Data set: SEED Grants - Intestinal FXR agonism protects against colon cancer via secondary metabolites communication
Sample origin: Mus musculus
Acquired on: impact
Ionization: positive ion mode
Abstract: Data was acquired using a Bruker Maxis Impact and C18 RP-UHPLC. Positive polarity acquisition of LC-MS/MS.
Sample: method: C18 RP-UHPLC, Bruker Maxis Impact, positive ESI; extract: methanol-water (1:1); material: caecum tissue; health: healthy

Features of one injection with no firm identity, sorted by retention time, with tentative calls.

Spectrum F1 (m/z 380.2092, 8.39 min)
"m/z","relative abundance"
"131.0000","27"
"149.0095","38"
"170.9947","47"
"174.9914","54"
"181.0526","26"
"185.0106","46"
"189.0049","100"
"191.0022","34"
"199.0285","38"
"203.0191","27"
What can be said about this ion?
Reads as metal adduct ion. Confidence 0.60.

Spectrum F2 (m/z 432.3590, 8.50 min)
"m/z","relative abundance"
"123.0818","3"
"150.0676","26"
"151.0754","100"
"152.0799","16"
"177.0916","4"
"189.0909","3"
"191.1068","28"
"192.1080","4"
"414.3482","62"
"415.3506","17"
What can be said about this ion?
Mass differences fit H2O to 414.3482. By mass alone: 151.0754 C9H11O2+. Candidate ion formulas, none certain: C26H46N3O2+, score 0.16; C24H51NO3P+, score 0.12.

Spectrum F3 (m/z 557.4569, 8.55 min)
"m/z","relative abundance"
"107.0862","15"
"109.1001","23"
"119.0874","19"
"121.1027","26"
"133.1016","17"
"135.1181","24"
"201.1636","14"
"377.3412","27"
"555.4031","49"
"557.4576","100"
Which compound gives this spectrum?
Best ion formula, uncertain: C36H61O4+. This scan alone may not settle the call.

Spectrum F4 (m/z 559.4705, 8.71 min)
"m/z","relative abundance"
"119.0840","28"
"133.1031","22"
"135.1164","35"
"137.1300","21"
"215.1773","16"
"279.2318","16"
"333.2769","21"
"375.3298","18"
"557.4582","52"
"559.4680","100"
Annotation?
By mass alone: 135.1164 C10H15+.

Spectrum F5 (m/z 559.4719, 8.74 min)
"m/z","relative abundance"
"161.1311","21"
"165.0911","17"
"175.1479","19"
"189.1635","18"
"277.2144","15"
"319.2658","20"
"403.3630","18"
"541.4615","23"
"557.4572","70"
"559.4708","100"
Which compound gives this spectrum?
Best ion formula, uncertain: C36H63O4+.

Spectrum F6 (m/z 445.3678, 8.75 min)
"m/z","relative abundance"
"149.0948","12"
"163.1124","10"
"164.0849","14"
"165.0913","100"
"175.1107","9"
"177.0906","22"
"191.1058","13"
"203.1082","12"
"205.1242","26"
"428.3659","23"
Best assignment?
Ion formula C29H49O3+; adduct and structure open. Class: Prenol lipids. This scan alone may not settle the call. Confidence 0.98.
Peak formulas, by exact mass: 428.3659 C29H48O2+•; 191.1058 C12H15O2+; 177.0906 C11H13O2+; 175.1107 C12H15O+; 165.0913 C10H13O2+; 163.1124 C11H15O+

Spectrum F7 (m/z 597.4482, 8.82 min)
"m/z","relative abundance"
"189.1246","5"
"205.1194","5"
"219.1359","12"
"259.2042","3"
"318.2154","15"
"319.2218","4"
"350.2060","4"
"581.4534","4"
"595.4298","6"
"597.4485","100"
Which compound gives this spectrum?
Best ion formula, uncertain: C36H62NaO5+. Another ion of the same compound would help confirm this. Confidence 0.75.
Peak formulas, by exact mass: 597.4485 C36H62NaO5+ (precursor); 219.1359 C12H20NaO2+; 205.1194 C11H18NaO2+; 189.1246 C11H18NaO+

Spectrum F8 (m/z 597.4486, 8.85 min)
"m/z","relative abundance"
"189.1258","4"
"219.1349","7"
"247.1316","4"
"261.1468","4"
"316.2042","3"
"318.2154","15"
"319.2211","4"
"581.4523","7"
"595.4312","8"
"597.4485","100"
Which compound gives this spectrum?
Best ion formula, uncertain: C36H62NaO5+. Another ion of the same compound would help confirm this. Confidence 0.83.
Peak formulas, by exact mass: 597.4485 C36H62NaO5+ (precursor); 261.1468 C14H22NaO3+; 219.1349 C12H20NaO2+; 189.1258 C11H18NaO+

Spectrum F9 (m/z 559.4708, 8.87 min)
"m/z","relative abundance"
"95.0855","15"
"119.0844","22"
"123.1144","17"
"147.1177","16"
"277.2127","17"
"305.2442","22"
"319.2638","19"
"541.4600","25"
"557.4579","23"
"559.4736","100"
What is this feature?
Best ion formula, uncertain: C36H63O4+.

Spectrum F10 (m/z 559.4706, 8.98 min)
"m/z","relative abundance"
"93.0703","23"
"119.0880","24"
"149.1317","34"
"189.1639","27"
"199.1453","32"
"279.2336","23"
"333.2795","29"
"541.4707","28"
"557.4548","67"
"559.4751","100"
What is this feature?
Best ion formula, uncertain: C36H63O4+. This scan alone may not settle the call.

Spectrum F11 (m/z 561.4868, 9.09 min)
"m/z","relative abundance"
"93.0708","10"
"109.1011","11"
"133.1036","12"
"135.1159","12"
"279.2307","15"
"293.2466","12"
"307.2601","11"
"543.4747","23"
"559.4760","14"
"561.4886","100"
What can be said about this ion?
Best ion formula, uncertain: C36H65O4+.

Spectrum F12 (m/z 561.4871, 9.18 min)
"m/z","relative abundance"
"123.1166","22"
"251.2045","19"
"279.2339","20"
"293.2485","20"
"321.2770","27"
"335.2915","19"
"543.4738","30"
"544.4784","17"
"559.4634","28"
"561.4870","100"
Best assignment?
Best ion formula, uncertain: C36H65O4+.

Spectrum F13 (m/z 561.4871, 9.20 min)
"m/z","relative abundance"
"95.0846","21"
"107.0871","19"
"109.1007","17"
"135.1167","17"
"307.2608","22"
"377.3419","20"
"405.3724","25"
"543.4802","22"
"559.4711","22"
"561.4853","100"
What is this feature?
Ion formula C36H65O4+; adduct and structure open.

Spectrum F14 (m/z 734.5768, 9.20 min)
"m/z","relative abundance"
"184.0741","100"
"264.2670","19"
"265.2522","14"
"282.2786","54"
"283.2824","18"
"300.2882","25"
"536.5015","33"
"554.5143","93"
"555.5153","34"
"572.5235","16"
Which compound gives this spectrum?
Mass differences fit C6H10O5 to 572.5235, C6H12O6 to 554.5143.

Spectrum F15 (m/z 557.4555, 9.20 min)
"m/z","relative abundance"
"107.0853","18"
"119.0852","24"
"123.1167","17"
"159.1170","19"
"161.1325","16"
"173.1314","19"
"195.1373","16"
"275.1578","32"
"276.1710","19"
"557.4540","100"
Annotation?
Best ion formula, uncertain: C36H61O4+.

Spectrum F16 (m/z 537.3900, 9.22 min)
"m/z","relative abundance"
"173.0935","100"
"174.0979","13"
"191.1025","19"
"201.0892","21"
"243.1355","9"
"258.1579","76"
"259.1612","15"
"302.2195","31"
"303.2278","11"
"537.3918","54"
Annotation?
Best ion formula, uncertain: C33H54NaO4+. Another ion of the same compound would help confirm this. Confidence 0.76.
Peak formulas, by exact mass: 537.3918 C33H54NaO4+ (precursor); 258.1579 C15H23NaO2+•; 243.1355 C14H20NaO2+; 201.0892 C11H14NaO2+; 173.0935 C10H14NaO+

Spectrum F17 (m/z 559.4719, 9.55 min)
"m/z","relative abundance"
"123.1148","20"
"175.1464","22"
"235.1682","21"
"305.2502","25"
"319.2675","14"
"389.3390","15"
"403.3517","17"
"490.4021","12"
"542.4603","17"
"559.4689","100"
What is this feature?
Best ion formula, uncertain: C36H63O4+.

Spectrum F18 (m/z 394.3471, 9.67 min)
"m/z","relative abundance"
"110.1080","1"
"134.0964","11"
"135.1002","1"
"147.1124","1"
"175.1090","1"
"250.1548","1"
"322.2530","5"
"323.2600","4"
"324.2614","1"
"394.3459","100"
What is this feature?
[M+H]+ of C28H43N, probably DODPA, CC(C)(C)CC(C)(C)c1ccc(Nc2ccc(C(C)(C)CC(C)(C)C)cc2)cc1. Class: Benzene and substituted derivatives. Confidence 0.70.
Peak formulas, by exact mass: 394.3459 C28H44N+ (precursor); 323.2600 C23H33N+•; 322.2530 C23H32N+ (loss of C5H12); 134.0964 C9H12N+
Possible structures for C28H43N [M+H]+ (probability): DODPA, CC(C)(C)CC(C)(C)c1ccc(Nc2ccc(C(C)(C)CC(C)(C)C)cc2)cc1 0.70; CCCCCC(C)(C)c1ccc(Nc2ccc(C(C)(C)CCCCC)cc2)cc1 0.12; CCC(C)(C)C(C)(C)c1ccc(Nc2ccc(C(C)(C)C(C)(C)CC)cc2)cc1 0.04; something else 0.14

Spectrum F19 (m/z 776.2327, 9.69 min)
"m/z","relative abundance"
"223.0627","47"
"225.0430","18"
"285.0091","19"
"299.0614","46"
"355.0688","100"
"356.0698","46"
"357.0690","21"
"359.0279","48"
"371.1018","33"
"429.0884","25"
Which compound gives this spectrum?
Reads as siloxane background ion. Confidence 0.95.

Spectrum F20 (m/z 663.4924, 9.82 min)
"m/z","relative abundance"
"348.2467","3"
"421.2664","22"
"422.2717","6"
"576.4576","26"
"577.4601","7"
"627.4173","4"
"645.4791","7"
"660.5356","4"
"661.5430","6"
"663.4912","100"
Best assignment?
Best ion formula, uncertain: C36H68N2NaO7+. This scan alone may not settle the call. Confidence 0.83.
Peak formulas, by exact mass: 663.4912 C36H68N2NaO7+ (precursor); 645.4791 C36H66N2NaO6+ (loss of H2O); 576.4576 C33H63NNaO5+ (loss of C3H5NO2); 421.2664 C21H38N2NaO5+
Possible structures for C36H68N2O7 [M+Na]+ (probability): CC(C)CCCCCCCCCCCC(=O)OC(CCCCCCCCCCC(C)C)CC(=O)NCC(=O)NC(CO)C(=O)O 0.28; Topostin D (D640), CCCCCCCCCCCCCC(CC(=O)NCC(=O)NC(CO)C(=O)O)OC(=O)CCCCCCCCCCCC(C)C 0.08; something else 0.64

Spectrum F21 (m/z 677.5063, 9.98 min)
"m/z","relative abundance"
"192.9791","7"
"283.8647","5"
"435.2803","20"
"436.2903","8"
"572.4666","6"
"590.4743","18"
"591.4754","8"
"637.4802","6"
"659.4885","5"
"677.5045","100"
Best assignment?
Ion formula C37H70N2NaO7+; adduct and structure open. This scan alone may not settle the call.

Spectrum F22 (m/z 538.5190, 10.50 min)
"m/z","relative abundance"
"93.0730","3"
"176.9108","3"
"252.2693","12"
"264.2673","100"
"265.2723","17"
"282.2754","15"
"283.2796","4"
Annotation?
Ion formula C34H68NO3+; adduct and structure open. This scan alone may not settle the call.

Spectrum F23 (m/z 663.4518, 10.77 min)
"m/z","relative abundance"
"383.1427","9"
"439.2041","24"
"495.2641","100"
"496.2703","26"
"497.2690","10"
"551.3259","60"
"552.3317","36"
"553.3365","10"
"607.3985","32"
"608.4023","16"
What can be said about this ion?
Best ion formula, uncertain: C42H64O4P+. Another ion of the same compound would help confirm this.

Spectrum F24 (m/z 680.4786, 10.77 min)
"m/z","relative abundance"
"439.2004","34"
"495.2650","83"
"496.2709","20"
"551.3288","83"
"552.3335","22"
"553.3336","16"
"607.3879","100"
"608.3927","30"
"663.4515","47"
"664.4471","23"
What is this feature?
Best ion formula, uncertain: C42H67NO4P+. Class: Organic phosphoric acids and derivatives. Confidence 0.86.
Peak formulas, by exact mass: 664.4471 C41H63NO4P+ (loss of CH4); 663.4515 C42H64O4P+ (loss of NH3); 551.3288 C34H48O4P+ (loss of C8H19N); 495.2650 C30H40O4P+ (loss of C12H27N)

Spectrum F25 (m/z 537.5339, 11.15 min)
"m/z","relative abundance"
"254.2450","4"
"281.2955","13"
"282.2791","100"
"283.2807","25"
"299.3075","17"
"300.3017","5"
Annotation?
[M+H]+ of C34H68N2O2; a weak lead is N-[2-(hexadecanoylamino)ethyl]hexadecanamide, CCCCCCCCCCCCCCCC(=O)NCCNC(=O)CCCCCCCCCCCCCCC or something close to it. This scan alone may not settle the call. Confidence 0.69.
Peak formulas, by exact mass: 282.2791 C18H36NO+; 281.2955 C18H37N2+
Possible structures for C34H68N2O2 [M+H]+ (probability): N-[2-(hexadecanoylamino)ethyl]hexadecanamide, CCCCCCCCCCCCCCCC(=O)NCCNC(=O)CCCCCCCCCCCCCCC 0.69; something else 0.31

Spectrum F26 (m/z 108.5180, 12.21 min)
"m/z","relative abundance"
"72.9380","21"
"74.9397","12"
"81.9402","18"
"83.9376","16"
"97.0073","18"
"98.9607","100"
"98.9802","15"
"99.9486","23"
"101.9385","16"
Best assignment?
Reads as inorganic or metal-containing ion. Confidence 0.80.

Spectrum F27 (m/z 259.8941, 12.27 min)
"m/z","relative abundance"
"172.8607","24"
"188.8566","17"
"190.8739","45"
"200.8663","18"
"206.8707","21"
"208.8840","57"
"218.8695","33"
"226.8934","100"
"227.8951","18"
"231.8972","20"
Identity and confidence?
Reads as inorganic or metal-containing ion. Confidence 0.80.

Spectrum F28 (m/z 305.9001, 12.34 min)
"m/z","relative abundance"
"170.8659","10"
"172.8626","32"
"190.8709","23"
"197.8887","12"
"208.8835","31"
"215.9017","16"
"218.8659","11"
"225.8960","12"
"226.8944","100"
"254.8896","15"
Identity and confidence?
Reads as inorganic or metal-containing ion. Confidence 0.80.

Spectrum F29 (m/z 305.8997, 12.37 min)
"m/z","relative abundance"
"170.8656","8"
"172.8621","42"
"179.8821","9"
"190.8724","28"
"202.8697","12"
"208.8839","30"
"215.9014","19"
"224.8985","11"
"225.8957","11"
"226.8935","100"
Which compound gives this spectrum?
Reads as inorganic or metal-containing ion. Confidence 0.80.

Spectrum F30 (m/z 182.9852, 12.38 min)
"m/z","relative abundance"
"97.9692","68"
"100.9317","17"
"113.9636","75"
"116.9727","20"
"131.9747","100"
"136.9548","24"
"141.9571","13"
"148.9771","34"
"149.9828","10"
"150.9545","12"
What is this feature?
Reads as inorganic or metal-containing ion. Confidence 0.80.

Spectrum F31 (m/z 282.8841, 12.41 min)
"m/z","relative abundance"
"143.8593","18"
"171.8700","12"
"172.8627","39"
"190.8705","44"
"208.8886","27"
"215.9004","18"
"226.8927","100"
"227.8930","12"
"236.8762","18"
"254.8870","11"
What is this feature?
Reads as inorganic or metal-containing ion. Confidence 0.80.

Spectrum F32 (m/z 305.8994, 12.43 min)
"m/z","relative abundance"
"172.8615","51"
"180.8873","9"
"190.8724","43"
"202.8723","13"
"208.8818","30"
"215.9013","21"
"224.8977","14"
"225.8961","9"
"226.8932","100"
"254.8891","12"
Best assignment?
Reads as inorganic or metal-containing ion. Confidence 0.80.

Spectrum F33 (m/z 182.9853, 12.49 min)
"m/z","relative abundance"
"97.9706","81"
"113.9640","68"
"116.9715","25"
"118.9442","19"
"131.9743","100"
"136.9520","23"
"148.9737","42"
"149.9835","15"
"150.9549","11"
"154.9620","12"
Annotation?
Reads as inorganic or metal-containing ion. Confidence 0.80.

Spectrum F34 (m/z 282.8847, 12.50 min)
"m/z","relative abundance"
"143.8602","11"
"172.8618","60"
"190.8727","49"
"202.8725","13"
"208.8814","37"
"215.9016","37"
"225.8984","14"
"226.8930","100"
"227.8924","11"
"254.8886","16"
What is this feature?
Reads as inorganic or metal-containing ion. Confidence 0.80.
